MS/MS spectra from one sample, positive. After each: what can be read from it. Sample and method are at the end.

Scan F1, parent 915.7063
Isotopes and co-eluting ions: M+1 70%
• 915.7065:999 [C57H96NaO7+ precursor]
• 81.0707:73 [C6H9+]
• 67.0550:63 [C5H7+]
• 95.0859:50 [C7H11+]
• 93.0704:45 [C7H9+]
• 317.2088:40 [C18H30NaO3+]
• 635.4667:40
• 300.9846:36
• 300.9391:31
• 79.0548:28 [C6H7+]
• 105.0702:27 [C8H9+]
• 91.0545:26 [C7H7+]
• 107.0856:25 [C8H11+]
• 710.8907:19
• 69.0706:14 [C5H9+]
• 637.4808:14 [C39H66NaO5+]
• 693.8255:13
• 121.1008:11 [C9H13+]
• 119.0860:10 [C9H11+]
• 553.1840:9
• 72.9523:8
Result: Ion C57H96NaO7+, likely [M+Na]+ of C57H96O7; structure open. (p = 0.78). Observed at 643 s. Collision energy 40.

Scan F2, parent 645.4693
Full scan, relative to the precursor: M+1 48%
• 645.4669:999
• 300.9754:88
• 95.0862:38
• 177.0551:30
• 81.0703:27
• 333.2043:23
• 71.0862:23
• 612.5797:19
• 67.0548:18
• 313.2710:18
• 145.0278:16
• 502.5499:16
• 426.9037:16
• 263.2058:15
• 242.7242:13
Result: Small ions: 95.0862 C7H11+, 81.0703 C6H9+, 71.0862 C5H11+, 67.0548 C5H7+. No confident formula. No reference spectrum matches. Observed at 643 s. Collision energy 40.

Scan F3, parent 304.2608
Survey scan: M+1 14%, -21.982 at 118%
• 304.2614:999 [C18H35NNaO+ precursor]
• 300.9596:44
• 98.0602:24 [C5H8NO+]
• 90.9770:20
• 67.0547:20 [C5H7+]
• 81.0702:17 [C6H9+]
• 95.0858:15 [C7H11+]
• 93.0701:11 [C7H9+]
• 79.0544:7 [C6H7+]
• 55.0550:6 [C4H7+]
• 113.8407:6
• 69.0706:5 [C5H9+]
• 204.2569:5
Result: Ion formula probably C18H35NNaO+. May be an in-source fragment. (p = 0.77). Observed at 644 s. Collision energy 40.

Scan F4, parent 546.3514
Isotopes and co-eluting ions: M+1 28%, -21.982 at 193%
• 104.1072:999 [C5H14NO+]
• 487.2787:445 [C23H45NaO7P+ (loss of C3H9N)]
• 86.0968:194 [C5H12N+]
• 213.8300:184
• 146.9816:177 [C2H5NaO4P+]
• 341.3044:86 [C21H41O3+]
• 270.2419:71
• 57.0706:51 [C4H9+]
• 60.0814:42 [C3H10N+]
• 300.9440:34
• 71.0861:33
• 71.0735:29
• 85.1014:26
• 488.2816:19
• 95.0860:19
• 487.1976:17
• 90.9771:16
• 81.0701:15
• 57.0343:11
• 313.9522:11
Result: Ion C26H54NNaO7P+, likely [M+Na]+ of C26H54NO7P; structure open. Likely class: Glycerophospholipids. (p = 0.97). Observed at 645 s. Collision energy 40.

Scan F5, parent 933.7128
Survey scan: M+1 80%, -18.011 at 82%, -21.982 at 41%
• 933.7147:999 [C57H98NaO8+ precursor]
• 81.0704:62 [C6H9+]
• 67.0550:55 [C5H7+]
• 95.0860:53 [C7H11+]
• 335.2188:43 [C18H32NaO4+]
• 653.4750:40 [C39H66NaO6+]
• 337.2366:29 [C18H34NaO4+]
• 79.0547:29 [C6H7+]
• 93.0703:27 [C7H9+]
• 221.1703:25
• 91.0545:22 [C7H7+]
• 69.0704:18 [C5H9+]
• 109.1013:17 [C8H13+]
• 107.0860:16 [C8H11+]
• 637.4789:13
• 655.4859:12
• 83.0862:12 [C6H11+]
• 121.1017:12 [C9H13+]
• 105.0698:11 [C8H9+]
• 123.1167:11 [C9H15+]
• 97.1014:10 [C7H13+]
• 333.2030:9 [C18H30NaO4+]
Result: Ion formula probably C57H98NaO8+. Observed at 644 s. Collision energy 40.

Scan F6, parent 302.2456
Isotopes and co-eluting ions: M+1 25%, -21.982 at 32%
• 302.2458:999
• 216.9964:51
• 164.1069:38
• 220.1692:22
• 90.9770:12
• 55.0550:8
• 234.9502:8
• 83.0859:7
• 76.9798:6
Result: Composition C18H33NNaO+; not identified further. This ion alone may not settle the call. Observed at 644 s. Collision energy 40.

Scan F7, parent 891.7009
• 891.7049:999 [C55H96NaO7+ precursor]
• 81.0704:77 [C6H9+]
• 95.0859:65 [C7H11+]
• 67.0548:58 [C5H7+]
• 300.9780:53
• 93.0702:47 [C7H9+]
• 79.0546:37 [C6H7+]
• 107.0858:29 [C8H11+]
• 611.4645:28 [C37H64NaO5+]
• 69.0703:27 [C5H9+]
• 91.0545:26 [C7H7+]
• 619.4706:25 [C39H64NaO4+]
• 99.0737:25
• 711.3043:25
• 105.0697:24 [C8H9+]
• 121.1017:24 [C9H13+]
• 99.0804:23 [C6H11O+]
• 550.0806:15
• 295.2242:15 [C16H32NaO3+]
• 71.0858:15 [C5H11+]
• 655.7701:14
• 315.0702:13
Result: Ion C55H96NaO7+, likely [M+Na]+ of C55H96O7; structure open. (p = 0.75). Observed at 645 s. Collision energy 40.

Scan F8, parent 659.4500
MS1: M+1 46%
• 659.4495:999 [C37H64NaO8+ precursor]
• 81.0705:115 [C6H9+]
• 67.0549:107 [C5H7+]
• 95.0859:101 [C7H11+]
• 57.0707:77 [C4H9+]
• 300.9622:76
• 347.1816:65
• 71.0861:43 [C5H11+]
• 55.0550:43 [C4H7+]
• 109.1011:40 [C8H13+]
• 85.1016:38 [C6H13+]
• 69.0704:37 [C5H9+]
• 93.0701:31 [C7H9+]
• 79.0545:31 [C6H7+]
• 123.1169:31 [C9H15+]
• 83.0859:30 [C6H11+]
• 97.1012:21 [C7H13+]
• 91.0541:21 [C7H7+]
• 403.2090:18 [C21H32NaO6+]
• 121.1015:16 [C9H13+]
• 549.8487:14
• 264.0554:13
Result: Ion formula probably C37H64NaO8+. (p = 0.56). Observed at 645 s. Collision energy 40.

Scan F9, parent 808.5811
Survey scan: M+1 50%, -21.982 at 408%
• 146.9817:999 [C2H5NaO4P+]
• 86.0970:625 [C5H12N+]
• 808.5823:600 [C44H84NNaO8P+ precursor]
• 749.5085:525 [C41H75NaO8P+ (loss of C3H9N)]
• 625.5162:424
• 95.0860:183 [C7H11+]
• 69.0705:179 [C5H9+]
• 81.0705:158 [C6H9+]
• 67.0548:140 [C5H7+]
• 83.0861:114 [C6H11+]
• 93.0704:96 [C7H9+]
• 79.0548:95 [C6H7+]
• 71.0735:92
• 97.1017:83 [C7H13+]
• 121.1012:77 [C9H13+]
• 135.1163:75 [C10H15+]
• 603.5338:73
• 109.1015:60 [C8H13+]
• 626.5191:58
• 750.5114:49
• 107.0857:45 [C8H11+]
• 57.0705:44 [C4H9+]
Result: Ion formula probably C44H84NNaO8P+. Likely class: Glycerophospholipids. (p = 0.77). Observed at 643 s. Collision energy 40.

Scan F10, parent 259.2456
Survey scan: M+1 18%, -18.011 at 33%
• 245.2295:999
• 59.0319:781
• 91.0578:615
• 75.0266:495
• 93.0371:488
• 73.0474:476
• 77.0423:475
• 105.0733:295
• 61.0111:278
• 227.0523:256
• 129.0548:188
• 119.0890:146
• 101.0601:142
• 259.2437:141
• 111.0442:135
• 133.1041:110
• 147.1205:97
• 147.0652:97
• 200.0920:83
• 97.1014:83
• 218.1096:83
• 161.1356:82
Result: No confident formula. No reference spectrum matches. Observed at 644 s. Collision energy 40.

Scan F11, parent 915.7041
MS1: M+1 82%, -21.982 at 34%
• 915.7056:999 [C57H96NaO7+ precursor]
• 81.0705:78 [C6H9+]
• 67.0549:56 [C5H7+]
• 95.0859:54 [C7H11+]
• 79.0549:43 [C6H7+]
• 635.4655:41 [C39H64NaO5+]
• 317.2092:37 [C18H30NaO3+]
• 91.0546:35 [C7H7+]
• 93.0706:34 [C7H9+]
• 300.9438:24
• 107.0856:22 [C8H11+]
• 319.2251:18 [C18H32NaO3+]
• 69.0705:18 [C5H9+]
• 105.0700:17 [C8H9+]
• 119.0852:16 [C9H11+]
• 121.1011:15 [C9H13+]
• 109.1013:15 [C8H13+]
• 300.9854:14
• 133.1015:14 [C10H13+]
• 83.0862:13 [C6H11+]
• 179.1440:13 [C12H19O+]
• 637.4777:11
Result: Ion C57H96NaO7+, likely [M+Na]+ of C57H96O7; structure open. (p = 0.81). Observed at 645 s. Collision energy 40.

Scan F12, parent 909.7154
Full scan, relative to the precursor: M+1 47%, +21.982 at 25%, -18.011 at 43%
• 909.7136:999 [C55H98NaO8+ precursor]
• 81.0704:70 [C6H9+]
• 95.0859:58 [C7H11+]
• 67.0549:58 [C5H7+]
• 300.9719:55
• 101.0742:30
• 69.0704:23 [C5H9+]
• 629.4751:22 [C37H66NaO6+]
• 93.0702:22 [C7H9+]
• 79.0548:21 [C6H7+]
• 101.0827:20
• 319.2234:20
• 613.4823:18
• 335.2199:18 [C18H32NaO4+]
• 83.0859:18 [C6H11+]
• 107.0856:17 [C8H11+]
• 121.1010:16 [C9H13+]
• 709.8226:16
• 109.1010:15 [C8H13+]
• 286.9909:14
• 91.0546:14 [C7H7+]
• 653.4706:11
Result: Ion formula probably C55H98NaO8+. Observed at 642 s. Collision energy 40.

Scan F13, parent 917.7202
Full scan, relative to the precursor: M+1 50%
• 917.7197:999 [C57H98NaO7+ precursor]
• 81.0705:76 [C6H9+]
• 67.0549:66 [C5H7+]
• 95.0861:58 [C7H11+]
• 637.4805:52 [C39H66NaO5+]
• 300.9656:45
• 93.0703:43 [C7H9+]
• 79.0548:33 [C6H7+]
• 101.9636:27
• 319.2242:25 [C18H32NaO3+]
• 101.9724:21
• 91.0547:21 [C7H7+]
• 69.0705:18 [C5H9+]
• 107.0858:18 [C8H11+]
• 109.1014:16 [C8H13+]
• 709.8124:14
• 83.0859:13 [C6H11+]
• 105.0700:12 [C8H9+]
• 621.4889:11
• 121.1012:9 [C9H13+]
• 145.1012:8 [C11H13+]
• 119.0851:8 [C9H11+]
Result: Ion formula probably C57H98NaO7+. Observed at 644 s. Collision energy 40.

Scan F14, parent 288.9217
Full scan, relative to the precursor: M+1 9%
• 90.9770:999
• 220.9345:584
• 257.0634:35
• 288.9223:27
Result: Likely inorganic or metal-containing ion. A better scan would help confirm this. (p = 0.78). Observed at 646 s. Collision energy 40.

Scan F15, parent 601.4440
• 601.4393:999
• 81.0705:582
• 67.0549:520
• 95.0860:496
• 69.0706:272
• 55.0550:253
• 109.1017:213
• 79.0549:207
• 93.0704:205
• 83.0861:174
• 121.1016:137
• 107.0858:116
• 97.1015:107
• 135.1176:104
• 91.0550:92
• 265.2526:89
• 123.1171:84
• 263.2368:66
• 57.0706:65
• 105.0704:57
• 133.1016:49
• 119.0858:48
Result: Small ions: 135.1176 C10H15+, 133.1016 C10H13+, 123.1171 C9H15+, 121.1016 C9H13+, 119.0858 C9H11+, 109.1017 C8H13+, 107.0858 C8H11+, 105.0704 C8H9+, 97.1015 C7H13+, 95.0860 C7H11+, 93.0704 C7H9+, 91.0550 C7H7+, 83.0861 C6H11+, 81.0705 C6H9+, 79.0549 C6H7+, 69.0706 C5H9+, 67.0549 C5H7+, 57.0706 C4H9+, 55.0550 C4H7+. Commonly read as 91.0550 (benzyl or tropylium), though other structures fit. No confident formula. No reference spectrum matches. The spectrum may be mixed. Observed at 645 s. Collision energy 40.

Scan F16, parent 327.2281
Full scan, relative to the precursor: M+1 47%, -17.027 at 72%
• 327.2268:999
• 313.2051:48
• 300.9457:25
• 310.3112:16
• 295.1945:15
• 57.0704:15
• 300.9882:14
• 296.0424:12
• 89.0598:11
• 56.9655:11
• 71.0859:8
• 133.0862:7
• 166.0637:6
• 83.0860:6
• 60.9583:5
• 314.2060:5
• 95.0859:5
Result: Small ions: 133.0862 C6H13O3+, 95.0859 C7H11+, 89.0598 C4H9O2+, 83.0860 C6H11+, 71.0859 C5H11+, 57.0704 C4H9+. Commonly read as 89.0598 (polyethylene glycol unit), though other structures fit. No confident formula. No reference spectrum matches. Observed at 645 s. Collision energy 40.

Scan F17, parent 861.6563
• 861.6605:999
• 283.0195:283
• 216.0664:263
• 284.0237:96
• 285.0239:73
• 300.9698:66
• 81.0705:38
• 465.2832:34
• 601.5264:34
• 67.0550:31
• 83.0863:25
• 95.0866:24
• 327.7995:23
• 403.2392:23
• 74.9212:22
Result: Small ions: 83.0863 C6H11+, 81.0705 C6H9+, 67.0550 C5H7+. No confident formula. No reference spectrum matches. Observed at 644 s. Collision energy 40.

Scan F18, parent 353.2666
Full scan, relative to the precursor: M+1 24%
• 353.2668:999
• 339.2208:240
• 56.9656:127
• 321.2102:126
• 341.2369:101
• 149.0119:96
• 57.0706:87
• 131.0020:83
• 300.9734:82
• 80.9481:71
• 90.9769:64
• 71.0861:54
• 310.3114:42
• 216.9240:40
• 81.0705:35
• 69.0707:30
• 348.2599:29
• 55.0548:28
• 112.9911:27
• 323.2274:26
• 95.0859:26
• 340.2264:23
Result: Ion formula probably C19H38NaO4+. Observed at 646 s. Collision energy 40.

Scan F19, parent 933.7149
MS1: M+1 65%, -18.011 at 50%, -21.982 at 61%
• 933.7150:999 [C57H98NaO8+ precursor]
• 81.0705:60 [C6H9+]
• 67.0549:56 [C5H7+]
• 95.0861:48 [C7H11+]
• 300.9635:36
• 653.4760:33 [C39H66NaO6+]
• 93.0703:32 [C7H9+]
• 335.2199:31 [C18H32NaO4+]
• 79.0548:26 [C6H7+]
• 337.2349:22 [C18H34NaO4+]
• 69.0704:16 [C5H9+]
• 91.0546:13 [C7H7+]
• 107.0857:13 [C8H11+]
• 133.1015:12 [C10H13+]
• 109.1014:12 [C8H13+]
• 637.4794:11 [C39H66NaO5+]
• 105.0702:11 [C8H9+]
• 119.0859:10 [C9H11+]
• 655.4910:10 [C39H68NaO6+]
• 83.0861:10 [C6H11+]
• 709.7193:9
• 135.1176:8 [C10H15+]
Result: Ion formula probably C57H98NaO8+. Observed at 642 s. Collision energy 40.

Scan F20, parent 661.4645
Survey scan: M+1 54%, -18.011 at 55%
• 661.4641:999 [C37H66NaO8+ precursor]
• 349.1988:80 [C18H30NaO5+]
• 405.2240:38
• 300.9644:24
• 95.0855:20 [C7H11+]
• 57.0706:18 [C4H9+]
• 313.2736:15 [C19H37O3+]
• 71.0861:15 [C5H11+]
• 81.0703:13 [C6H9+]
• 321.2273:11 [C16H33O6+]
• 67.0549:11 [C5H7+]
• 161.0304:11
• 109.1014:9 [C8H13+]
• 442.1010:9
• 79.0549:8 [C6H7+]
• 195.1893:8
• 69.0705:8 [C5H9+]
Result: Ion C37H66NaO8+, likely [M+Na]+ of C37H66O8; structure open. Likely class: Fatty Acyls. (p = 0.95). Observed at 646 s. Collision energy 40.
Structure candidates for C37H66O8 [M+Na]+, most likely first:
CCCCCCCCCCCCCCCC(=O)OCC(O)COC(=O)CC=CCC1C(O)CC(O)C1C=CC(O)CCCCC (7%)
CCCCCC(O)C=CC1C(O)CC(O)C1CC=CCC(=O)OCC(O)COC(=O)CCCCCCCCCCCCC(C)C (6%)
something else (87%)

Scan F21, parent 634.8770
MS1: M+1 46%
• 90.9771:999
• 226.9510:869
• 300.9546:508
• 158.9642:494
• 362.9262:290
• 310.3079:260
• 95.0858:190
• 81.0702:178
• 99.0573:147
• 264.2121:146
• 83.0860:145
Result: Likely inorganic or metal-containing ion. (p = 0.80). Observed at 644 s. Collision energy 40.

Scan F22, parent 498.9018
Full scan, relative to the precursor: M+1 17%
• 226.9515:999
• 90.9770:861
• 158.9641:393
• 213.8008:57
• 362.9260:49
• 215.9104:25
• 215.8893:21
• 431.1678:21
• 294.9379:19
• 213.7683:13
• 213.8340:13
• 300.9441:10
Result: Probably not a sample metabolite as such: salt cluster ion, C7H3O10F6Na6+. (p = 0.96). Observed at 645 s. Collision energy 40.

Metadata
Organism: Triticum aestivum
MS platform: Thermo Q Exactive HF-X Orbitrap
Sample: material: grain; method: positive polarity, C18; strain: Zhoumai 22; extract: 80% methanol; chromatography: Reversed phase; Thermo Hypersil GOLD C18 (100 x 2.1mm, 1.9um); cultivar: ZM22
Data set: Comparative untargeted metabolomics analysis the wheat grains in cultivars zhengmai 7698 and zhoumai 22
